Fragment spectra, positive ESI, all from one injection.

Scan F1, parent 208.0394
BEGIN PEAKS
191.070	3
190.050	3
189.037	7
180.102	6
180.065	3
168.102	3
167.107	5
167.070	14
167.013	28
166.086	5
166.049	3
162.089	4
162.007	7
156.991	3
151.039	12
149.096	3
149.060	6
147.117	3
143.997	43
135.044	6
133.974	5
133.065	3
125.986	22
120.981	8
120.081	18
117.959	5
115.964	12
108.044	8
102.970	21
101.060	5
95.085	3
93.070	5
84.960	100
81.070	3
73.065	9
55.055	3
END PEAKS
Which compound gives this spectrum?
Likely calcium adduct ion: CaC7H10N3O2+. A better scan would help confirm this. Estimated probability 0.78. RT = 7.7 min

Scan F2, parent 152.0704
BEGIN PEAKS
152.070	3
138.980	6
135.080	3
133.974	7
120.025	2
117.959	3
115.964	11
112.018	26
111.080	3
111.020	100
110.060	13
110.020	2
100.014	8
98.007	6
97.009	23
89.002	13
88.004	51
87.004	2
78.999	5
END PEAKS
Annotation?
Best ion formula, uncertain: C8H10NO2+. Much of the strong signal is not assigned to this ion. RT = 7.8 min

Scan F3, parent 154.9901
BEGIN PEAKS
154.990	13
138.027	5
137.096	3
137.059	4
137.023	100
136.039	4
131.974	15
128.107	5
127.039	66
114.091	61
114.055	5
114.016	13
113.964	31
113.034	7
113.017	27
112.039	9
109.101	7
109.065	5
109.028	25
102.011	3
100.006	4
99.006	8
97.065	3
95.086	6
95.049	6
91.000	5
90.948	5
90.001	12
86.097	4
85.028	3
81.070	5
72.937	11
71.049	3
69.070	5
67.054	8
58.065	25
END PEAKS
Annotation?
Likely iron adduct ion: FeC4H7N2O+. A better scan would help confirm this. Estimated probability 0.91. RT = 7.8 min

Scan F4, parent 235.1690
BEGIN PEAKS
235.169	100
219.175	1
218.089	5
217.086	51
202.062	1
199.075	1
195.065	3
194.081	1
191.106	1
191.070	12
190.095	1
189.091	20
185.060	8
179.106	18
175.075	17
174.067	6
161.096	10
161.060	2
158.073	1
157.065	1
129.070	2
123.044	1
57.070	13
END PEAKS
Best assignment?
Composition C15H23O2+; not identified further. A better scan would help confirm this. RT = 7.9 min

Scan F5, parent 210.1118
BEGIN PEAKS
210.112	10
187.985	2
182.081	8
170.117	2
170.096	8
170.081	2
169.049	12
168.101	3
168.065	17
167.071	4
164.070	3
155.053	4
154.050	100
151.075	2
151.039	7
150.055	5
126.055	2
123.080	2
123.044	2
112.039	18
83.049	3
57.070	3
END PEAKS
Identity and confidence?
C11H16NO3+; most likely C11H15NO3 as [M+H]+. No structure assigned. Estimated probability 0.85. RT = 7.9 min.
Peak formulas, by exact mass: 112.039: C5H6NO2+ loss of C6H10O; 150.055: C8H8NO2+ loss of C3H8O; 151.039: C8H7O3+ loss of C3H9N; 154.050: C7H8NO3+ loss of C4H8; 168.065: C8H10NO3+ loss of C3H6; 182.081: C9H12NO3+ loss of C2H4; 210.112: precursor

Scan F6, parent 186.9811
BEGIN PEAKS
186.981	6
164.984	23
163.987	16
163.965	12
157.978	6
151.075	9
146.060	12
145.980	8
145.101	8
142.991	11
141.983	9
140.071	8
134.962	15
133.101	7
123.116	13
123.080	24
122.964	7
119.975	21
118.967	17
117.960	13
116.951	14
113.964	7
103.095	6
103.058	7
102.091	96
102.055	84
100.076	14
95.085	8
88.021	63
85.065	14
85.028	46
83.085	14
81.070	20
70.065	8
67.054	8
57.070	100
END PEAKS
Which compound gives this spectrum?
Losses from the precursor: CO2 to 142.991. No formula scored well. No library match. RT = 7.9 min

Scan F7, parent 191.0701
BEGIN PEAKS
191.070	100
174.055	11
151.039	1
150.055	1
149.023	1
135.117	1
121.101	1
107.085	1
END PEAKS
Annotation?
Composition C11H11O3+; not identified further. Possibly formed in the source. RT = 7.9 min

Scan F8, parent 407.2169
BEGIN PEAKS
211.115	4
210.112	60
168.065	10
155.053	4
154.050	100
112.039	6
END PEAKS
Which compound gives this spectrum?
Fragments with one fitting formula: 168.065 C8H10NO3+, 154.050 C7H8NO3+, 112.039 C5H6NO2+. No formula scored well. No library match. RT = 7.9 min

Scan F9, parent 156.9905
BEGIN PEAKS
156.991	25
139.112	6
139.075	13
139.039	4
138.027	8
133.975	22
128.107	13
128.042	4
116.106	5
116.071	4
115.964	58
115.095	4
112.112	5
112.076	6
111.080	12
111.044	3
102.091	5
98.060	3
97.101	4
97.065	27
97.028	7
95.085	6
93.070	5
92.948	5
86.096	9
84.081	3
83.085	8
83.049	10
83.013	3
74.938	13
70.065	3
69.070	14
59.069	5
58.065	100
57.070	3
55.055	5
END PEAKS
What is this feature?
No formula scored well. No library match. RT = 8.0 min

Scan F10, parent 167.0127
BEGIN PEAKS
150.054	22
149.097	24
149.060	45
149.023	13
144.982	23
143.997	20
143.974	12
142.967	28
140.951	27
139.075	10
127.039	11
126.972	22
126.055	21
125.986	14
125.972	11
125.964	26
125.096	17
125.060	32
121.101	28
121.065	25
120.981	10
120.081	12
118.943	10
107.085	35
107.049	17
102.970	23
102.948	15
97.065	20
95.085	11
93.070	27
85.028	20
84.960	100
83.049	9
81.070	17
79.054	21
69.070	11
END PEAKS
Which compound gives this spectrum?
Reads as inorganic or metal-containing ion. A better scan would help confirm this. Estimated probability 0.78. RT = 8.0 min

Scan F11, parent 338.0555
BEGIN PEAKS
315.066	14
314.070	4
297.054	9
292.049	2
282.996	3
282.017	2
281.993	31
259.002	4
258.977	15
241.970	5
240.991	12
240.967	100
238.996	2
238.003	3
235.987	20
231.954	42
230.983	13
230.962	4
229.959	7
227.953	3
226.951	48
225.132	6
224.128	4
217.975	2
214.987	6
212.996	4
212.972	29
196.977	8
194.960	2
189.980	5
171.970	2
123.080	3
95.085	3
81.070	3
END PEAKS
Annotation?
Reads as inorganic or metal-containing ion. Estimated probability 0.80. RT = 8.0 min

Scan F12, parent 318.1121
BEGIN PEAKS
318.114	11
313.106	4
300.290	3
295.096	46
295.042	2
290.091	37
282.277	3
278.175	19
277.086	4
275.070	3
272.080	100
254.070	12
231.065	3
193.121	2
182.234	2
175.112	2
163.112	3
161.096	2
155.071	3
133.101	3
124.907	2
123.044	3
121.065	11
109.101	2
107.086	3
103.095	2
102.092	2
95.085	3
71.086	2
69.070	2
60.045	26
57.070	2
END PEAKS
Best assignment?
Fragments with one fitting formula: 121.065 C8H9O+, 60.045 C2H6NO+. No formula scored well. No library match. RT = 8.1 min

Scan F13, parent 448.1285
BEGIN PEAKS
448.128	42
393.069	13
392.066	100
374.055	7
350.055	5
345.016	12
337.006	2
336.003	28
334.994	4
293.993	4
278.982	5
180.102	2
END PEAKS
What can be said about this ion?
Reads as metal adduct ion. Estimated probability 0.50. RT = 8.1 min

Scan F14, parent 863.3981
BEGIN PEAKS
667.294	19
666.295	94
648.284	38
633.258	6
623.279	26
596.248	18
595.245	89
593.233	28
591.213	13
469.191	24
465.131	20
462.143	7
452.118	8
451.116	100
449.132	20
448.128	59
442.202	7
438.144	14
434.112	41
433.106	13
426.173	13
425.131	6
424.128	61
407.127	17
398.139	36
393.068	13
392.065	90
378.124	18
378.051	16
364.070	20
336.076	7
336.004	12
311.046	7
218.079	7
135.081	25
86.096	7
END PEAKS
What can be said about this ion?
Fragments with one fitting formula: 135.081 C9H11O+, 86.096 C5H12N+. No formula scored well. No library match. RT = 8.1 min

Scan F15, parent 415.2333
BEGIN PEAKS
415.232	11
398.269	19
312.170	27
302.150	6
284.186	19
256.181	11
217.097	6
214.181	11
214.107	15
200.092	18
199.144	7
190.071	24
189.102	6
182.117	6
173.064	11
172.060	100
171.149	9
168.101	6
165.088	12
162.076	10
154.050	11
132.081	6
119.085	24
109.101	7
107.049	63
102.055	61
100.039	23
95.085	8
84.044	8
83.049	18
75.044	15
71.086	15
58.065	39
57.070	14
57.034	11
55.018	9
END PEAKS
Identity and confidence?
Likely Tentoxin, CC(C)CC1NC(=O)C(C)N(C)C(=O)CNC(=O)C(=Cc2ccccc2)N(C)C1=O or a close isomer (C22H30N4O4, [M+H]+). Estimated probability 0.89. RT = 8.1 min.
Structure candidates for C22H30N4O4 [M+H]+, most likely first: Tentoxin, CC(C)CC1NC(=O)C(C)N(C)C(=O)CNC(=O)C(=Cc2ccccc2)N(C)C1=O, p=26%; CC(C)CC1NC(=O)C(=Cc2ccccc2)N(C)C(=O)CNC(=O)C(C)N(C)C1=O, p=4%; something else, p=70%
Peak formulas, by exact mass: 55.018: C3H3O+; 57.034: C3H5O+; 57.070: C4H9+; 58.065: C3H8N+; 71.086: C5H11+; 75.044: C3H7O2+; 83.049: C5H7O+; 84.044: C4H6NO+; 95.085: C7H11+; 100.039: C4H6NO2+; 102.055: C4H8NO2+; 107.049: C7H7O+; 109.101: C8H13+; 119.085: C9H11+; 132.081: C9H10N+; 154.050: C7H8NO3+; 162.076: C6H12NO4+; 168.101: C9H14NO2+; 171.149: C9H19N2O+; 172.060: C7H10NO4+; 182.117: C10H16NO2+; 189.102: C11H13N2O+; 199.144: C10H19N2O2+; 200.092: C9H14NO4+; 214.107: C10H16NO4+; 214.181: C12H24NO2+; 217.097: C12H13N2O2+ loss of C10H18N2O2; 256.181: C16H22N3+ loss of C6H9NO4; 284.186: C15H26NO4+ loss of C7H5N3; 302.150: C16H20N3O3+ loss of C6H11NO; 312.170: C18H22N3O2+ loss of C4H9NO2; 415.232: precursor

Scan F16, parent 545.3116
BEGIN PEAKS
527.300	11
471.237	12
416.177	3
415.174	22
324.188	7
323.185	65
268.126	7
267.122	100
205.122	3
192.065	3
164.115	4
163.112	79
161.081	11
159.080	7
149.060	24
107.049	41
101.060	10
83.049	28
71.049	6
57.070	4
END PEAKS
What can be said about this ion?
Likely CC(C)(C)c1cc(CCC(=O)OCC(CO)(CO)COC(=O)CCc2ccc(O)c(C(C)(C)C)c2)ccc1O (C31H44O8, [M+H]+). Estimated probability 0.72. RT = 8.1 min.
Structure candidates for C31H44O8 [M+H]+, most likely first: CC(C)(C)c1cc(CCC(=O)OCC(CO)(CO)COC(=O)CCc2ccc(O)c(C(C)(C)C)c2)ccc1O, p=72%; something else, p=28%
Peak formulas, by exact mass: 71.049: C4H7O+; 83.049: C5H7O+; 101.060: C5H9O2+; 107.049: C7H7O+ hydroxybenzyl; 149.060: C9H9O2+; 159.080: C11H11O+; 161.081: C7H13O4+; 163.112: C11H15O+ (*Cc1ccc(O)c(C(C)(C)C)c1); 267.122: C14H19O5+; 323.185: C18H27O5+ (*CC(CO)(CO)COC(=O)CCc1ccc(O)c(C(C)(C)C)c1); 415.174: C23H27O7+ loss of C8H18O; 471.237: C27H35O7+ loss of C4H10O; 527.300: C31H43O7+ loss of H2O

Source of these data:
Acquired on: Q Exactive
Study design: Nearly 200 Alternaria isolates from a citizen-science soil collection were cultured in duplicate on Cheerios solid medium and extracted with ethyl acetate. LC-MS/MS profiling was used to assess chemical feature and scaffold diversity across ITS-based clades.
Extract: ethyl acetate
Method: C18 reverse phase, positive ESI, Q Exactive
Run type: standard
Project: Chemical and Genetic Fungal Diversity
Repository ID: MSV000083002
